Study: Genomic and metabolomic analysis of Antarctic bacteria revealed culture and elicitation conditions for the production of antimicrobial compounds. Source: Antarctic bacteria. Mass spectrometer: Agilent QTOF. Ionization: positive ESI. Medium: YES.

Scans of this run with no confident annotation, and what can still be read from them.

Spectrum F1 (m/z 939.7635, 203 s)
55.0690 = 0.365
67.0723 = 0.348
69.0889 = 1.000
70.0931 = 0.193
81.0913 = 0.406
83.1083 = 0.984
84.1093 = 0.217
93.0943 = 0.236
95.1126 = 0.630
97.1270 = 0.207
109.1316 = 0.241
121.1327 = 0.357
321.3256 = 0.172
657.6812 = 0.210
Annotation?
Ion formula probably C57H104NaO8+. A better scan would help confirm this. Some main peaks are unassigned, so the spectrum may be mixed.

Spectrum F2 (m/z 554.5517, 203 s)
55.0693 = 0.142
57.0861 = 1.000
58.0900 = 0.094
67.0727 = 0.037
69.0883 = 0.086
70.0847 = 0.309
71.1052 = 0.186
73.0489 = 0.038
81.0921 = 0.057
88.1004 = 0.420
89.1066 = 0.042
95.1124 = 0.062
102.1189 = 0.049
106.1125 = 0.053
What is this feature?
Ion formula probably C35H72NO3+. A better scan would help confirm this. Some main peaks are unassigned, so the spectrum may be mixed.

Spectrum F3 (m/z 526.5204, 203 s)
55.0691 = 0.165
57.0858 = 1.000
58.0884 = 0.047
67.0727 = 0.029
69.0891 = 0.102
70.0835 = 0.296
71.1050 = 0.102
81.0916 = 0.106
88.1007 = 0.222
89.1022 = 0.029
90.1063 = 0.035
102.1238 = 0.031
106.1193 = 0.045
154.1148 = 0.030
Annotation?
Ion formula probably C33H68NO3+. A better scan would help confirm this. Some main peaks are unassigned, so the spectrum may be mixed.

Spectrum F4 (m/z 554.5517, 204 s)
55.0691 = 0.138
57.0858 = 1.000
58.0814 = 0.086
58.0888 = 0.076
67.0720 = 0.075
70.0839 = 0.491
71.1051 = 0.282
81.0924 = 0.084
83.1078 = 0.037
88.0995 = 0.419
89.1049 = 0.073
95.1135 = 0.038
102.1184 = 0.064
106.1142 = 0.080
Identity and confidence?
Ion formula probably C35H72NO3+. A better scan would help confirm this. Some main peaks are unassigned, so the spectrum may be mixed.

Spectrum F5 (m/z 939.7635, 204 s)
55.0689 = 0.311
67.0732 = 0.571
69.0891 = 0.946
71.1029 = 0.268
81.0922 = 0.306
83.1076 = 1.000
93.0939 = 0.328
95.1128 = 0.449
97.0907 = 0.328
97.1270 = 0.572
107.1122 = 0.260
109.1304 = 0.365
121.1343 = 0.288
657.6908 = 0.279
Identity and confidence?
Ion formula probably C57H104NaO8+. A better scan would help confirm this. Some main peaks are unassigned, so the spectrum may be mixed.

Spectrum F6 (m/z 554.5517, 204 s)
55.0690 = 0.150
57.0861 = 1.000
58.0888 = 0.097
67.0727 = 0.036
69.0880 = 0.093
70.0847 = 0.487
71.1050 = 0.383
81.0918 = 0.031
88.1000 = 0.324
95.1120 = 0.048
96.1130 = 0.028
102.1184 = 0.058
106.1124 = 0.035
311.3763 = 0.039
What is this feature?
Ion formula probably C35H72NO3+. A better scan would help confirm this. Some main peaks are unassigned, so the spectrum may be mixed.

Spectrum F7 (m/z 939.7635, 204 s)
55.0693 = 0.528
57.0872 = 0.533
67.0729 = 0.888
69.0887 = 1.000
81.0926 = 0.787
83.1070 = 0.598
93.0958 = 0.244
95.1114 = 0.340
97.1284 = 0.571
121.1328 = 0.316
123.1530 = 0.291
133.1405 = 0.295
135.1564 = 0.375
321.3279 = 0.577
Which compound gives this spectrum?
Ion formula probably C57H104NaO8+. A better scan would help confirm this. Some main peaks are unassigned, so the spectrum may be mixed.

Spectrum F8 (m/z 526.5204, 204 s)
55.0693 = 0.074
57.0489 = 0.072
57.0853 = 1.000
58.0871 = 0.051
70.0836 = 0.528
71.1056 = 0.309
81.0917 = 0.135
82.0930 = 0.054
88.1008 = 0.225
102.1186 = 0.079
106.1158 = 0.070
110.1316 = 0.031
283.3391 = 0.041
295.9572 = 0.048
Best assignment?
Composition C33H68NO3+; not identified further. A better scan would help confirm this. Some main peaks are unassigned, so the spectrum may be mixed.
